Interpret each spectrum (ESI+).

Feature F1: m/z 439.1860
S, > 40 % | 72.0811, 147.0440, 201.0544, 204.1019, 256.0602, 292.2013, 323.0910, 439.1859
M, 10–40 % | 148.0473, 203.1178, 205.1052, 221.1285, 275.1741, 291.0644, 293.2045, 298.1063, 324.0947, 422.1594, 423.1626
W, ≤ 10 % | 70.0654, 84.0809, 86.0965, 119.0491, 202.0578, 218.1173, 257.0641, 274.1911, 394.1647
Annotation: C24H27N2O6+; most likely C24H26N2O6 as [M+H]+. No structure assigned. A better scan would help confirm this. RT = 2.4 min.
Fragment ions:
70.0654 C4H8N+
72.0811 C4H10N+
84.0809 C5H10N+
86.0965 C5H12N+
119.0491 C8H7O+
147.0440 C9H7O2+
201.0544 C12H9O3+
203.1178 C12H15N2O+
204.1019 C12H14NO2+
218.1173 C13H16NO2+
221.1285 C12H17N2O2+
256.0602 C14H10NO4+
275.1741 C16H23N2O2+
291.0644 C18H11O4+
298.1063 C17H16NO4+
323.0910 C19H15O5+
394.1647 C23H24NO5+ (loss of CH3NO)
422.1594 C24H24NO6+ (loss of NH3)
439.1859 C24H27N2O6+ (precursor)

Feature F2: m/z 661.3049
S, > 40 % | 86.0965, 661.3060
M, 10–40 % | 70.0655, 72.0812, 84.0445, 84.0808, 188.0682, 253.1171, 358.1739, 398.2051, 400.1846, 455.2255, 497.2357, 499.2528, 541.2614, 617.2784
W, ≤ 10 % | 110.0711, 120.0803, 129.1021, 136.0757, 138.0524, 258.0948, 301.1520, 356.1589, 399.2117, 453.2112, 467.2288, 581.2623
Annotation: C30H46N4NaO11+; most likely C30H46N4O11 as [M+Na]+. No structure assigned. RT = 2.4 min.
Fragment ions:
70.0655 C4H8N+
72.0812 C4H10N+
84.0445 C4H6NO+
84.0808 C5H10N+
86.0965 C5H12N+
110.0711 C5H8N3+
120.0803 C8H10N+
129.1021 C6H13N2O+
136.0757 C8H10NO+
138.0524 C5H9NNaO2+
188.0682 C9H11NNaO2+
499.2528 C24H36N4NaO6+
661.3060 C30H46N4NaO11+ (precursor)
Candidates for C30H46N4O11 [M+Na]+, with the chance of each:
9% CC(C)CC(NC(=O)C(NCC(=O)C(O)C(O)C(O)CO)C(C)O)C(=O)NC(Cc1ccccc1)C(=O)N1CCCC1C(=O)O (in silico)
7% CC(C)CC(NC(=O)C1CCCN1C(=O)C(NCC(=O)C(O)C(O)C(O)CO)C(C)O)C(=O)NC(Cc1ccccc1)C(=O)O (in silico)
84% none of these

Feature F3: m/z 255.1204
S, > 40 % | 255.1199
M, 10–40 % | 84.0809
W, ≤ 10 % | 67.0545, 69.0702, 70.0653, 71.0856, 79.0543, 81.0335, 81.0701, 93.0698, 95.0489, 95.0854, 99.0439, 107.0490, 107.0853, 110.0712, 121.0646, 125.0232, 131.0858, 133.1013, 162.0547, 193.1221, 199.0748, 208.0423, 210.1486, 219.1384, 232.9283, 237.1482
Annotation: Fragments with one fitting formula: 131.0858 C10H11+, 95.0854 C7H11+, 93.0698 C7H9+, 84.0809 C5H10N+, 81.0701 C6H9+, 79.0543 C6H7+, 71.0856 C5H11+, 70.0653 C4H8N+, 69.0702 C5H9+, 67.0545 C5H7+. Often a marker: 84.0809 (lysine or pipecolate immonium), 70.0653 (proline immonium); isomers are possible. Formula: undetermined. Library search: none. RT = 2.4 min

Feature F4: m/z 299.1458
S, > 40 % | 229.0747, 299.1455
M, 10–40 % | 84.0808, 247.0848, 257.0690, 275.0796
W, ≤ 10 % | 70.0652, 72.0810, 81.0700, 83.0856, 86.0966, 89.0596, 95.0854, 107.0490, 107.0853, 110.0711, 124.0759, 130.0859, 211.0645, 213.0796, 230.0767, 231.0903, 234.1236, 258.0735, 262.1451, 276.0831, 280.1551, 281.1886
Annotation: Fragments with one fitting formula: 107.0853 C8H11+, 95.0854 C7H11+, 86.0966 C5H12N+, 84.0808 C5H10N+, 83.0856 C6H11+, 81.0700 C6H9+, 72.0810 C4H10N+, 70.0652 C4H8N+. Often a marker: 86.0966 (leucine or isoleucine immonium), 84.0808 (lysine or pipecolate immonium); isomers are possible. Formula: undetermined. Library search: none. RT = 2.4 min

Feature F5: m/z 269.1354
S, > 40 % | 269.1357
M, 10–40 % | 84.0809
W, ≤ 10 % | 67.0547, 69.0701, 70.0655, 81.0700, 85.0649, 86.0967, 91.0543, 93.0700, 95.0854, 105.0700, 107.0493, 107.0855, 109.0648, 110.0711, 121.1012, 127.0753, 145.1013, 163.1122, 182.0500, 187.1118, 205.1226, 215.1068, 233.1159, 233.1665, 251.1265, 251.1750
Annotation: Fragments with one fitting formula: 145.1013 C11H13+, 110.0711 C5H8N3+, 107.0855 C8H11+, 105.0700 C8H9+, 95.0854 C7H11+, 93.0700 C7H9+, 91.0543 C7H7+, 81.0700 C6H9+, 70.0655 C4H8N+, 69.0701 C5H9+, 67.0547 C5H7+. Often a marker: 110.0711 (histidine immonium), 70.0655 (proline immonium); isomers are possible. Formula: undetermined. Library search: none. RT = 2.4 min

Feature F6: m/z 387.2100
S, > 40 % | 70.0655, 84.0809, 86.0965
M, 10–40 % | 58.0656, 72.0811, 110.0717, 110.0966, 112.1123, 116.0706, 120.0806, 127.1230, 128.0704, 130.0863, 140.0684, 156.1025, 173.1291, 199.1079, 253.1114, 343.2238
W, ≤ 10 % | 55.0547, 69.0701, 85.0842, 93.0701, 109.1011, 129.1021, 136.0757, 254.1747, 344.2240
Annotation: Fragments with one fitting formula: 156.1025 C8H14NO2+, 127.1230 C7H15N2+, 120.0806 C8H10N+, 116.0706 C5H10NO2+, 112.1123 C7H14N+, 110.0966 C7H12N+, 93.0701 C7H9+, 86.0965 C5H12N+, 84.0809 C5H10N+, 72.0811 C4H10N+, 70.0655 C4H8N+, 58.0656 C3H8N+. Often a marker: 120.0806 (phenylalanine immonium), 86.0965 (leucine or isoleucine immonium), 84.0809 (lysine or pipecolate immonium); isomers are possible. Formula: undetermined. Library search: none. RT = 2.5 min

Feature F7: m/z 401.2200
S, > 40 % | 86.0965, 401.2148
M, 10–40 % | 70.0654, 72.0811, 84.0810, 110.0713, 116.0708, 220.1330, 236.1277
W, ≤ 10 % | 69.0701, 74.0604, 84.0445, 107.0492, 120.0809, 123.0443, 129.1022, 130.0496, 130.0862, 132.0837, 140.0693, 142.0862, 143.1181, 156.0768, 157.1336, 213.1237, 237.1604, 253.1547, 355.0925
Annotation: Fragments with one fitting formula: 130.0496 C5H8NO3+, 120.0809 C8H10N+, 116.0708 C5H10NO2+, 86.0965 C5H12N+, 84.0810 C5H10N+, 84.0445 C4H6NO+, 74.0604 C3H8NO+, 72.0811 C4H10N+, 70.0654 C4H8N+, 69.0701 C5H9+. Often a marker: 86.0965 (leucine or isoleucine immonium), 84.0810 (lysine or pipecolate immonium), 70.0654 (proline immonium); isomers are possible. Tentative formulas, best first: C18H33N4O4S+ 0.12. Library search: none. RT = 2.5 min

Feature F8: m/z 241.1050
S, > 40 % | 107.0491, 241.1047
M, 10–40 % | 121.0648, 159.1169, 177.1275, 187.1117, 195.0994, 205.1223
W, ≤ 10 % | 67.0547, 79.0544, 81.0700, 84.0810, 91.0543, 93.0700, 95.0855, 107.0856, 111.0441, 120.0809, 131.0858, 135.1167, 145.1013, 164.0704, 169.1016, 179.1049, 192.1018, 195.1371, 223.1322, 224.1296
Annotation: Neutral losses: CH2O2 to 195.0994. Fragments with one fitting formula: 169.1016 C13H13+, 135.1167 C10H15+, 131.0858 C10H11+, 120.0809 C8H10N+, 95.0855 C7H11+, 91.0543 C7H7+, 84.0810 C5H10N+, 81.0700 C6H9+, 79.0544 C6H7+, 67.0547 C5H7+. Often a marker: 84.0810 (lysine or pipecolate immonium); isomers are possible. Formula: undetermined. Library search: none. RT = 2.5 min

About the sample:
Organism: Mus musculus
Acquired on: Q Exactive
Preparation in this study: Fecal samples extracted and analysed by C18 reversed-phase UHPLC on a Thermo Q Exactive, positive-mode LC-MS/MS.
Run details: medium: regular chow diet; strain: C57BL/6N; material: feces; latitude and longitude as deposited: 42.06 N, 87.67 W; method: C18 RP UHPLC, Q Exactive, positive mode; treatment: sleep disruption; time: before sleep disruption
Project: ONR MouseStudy
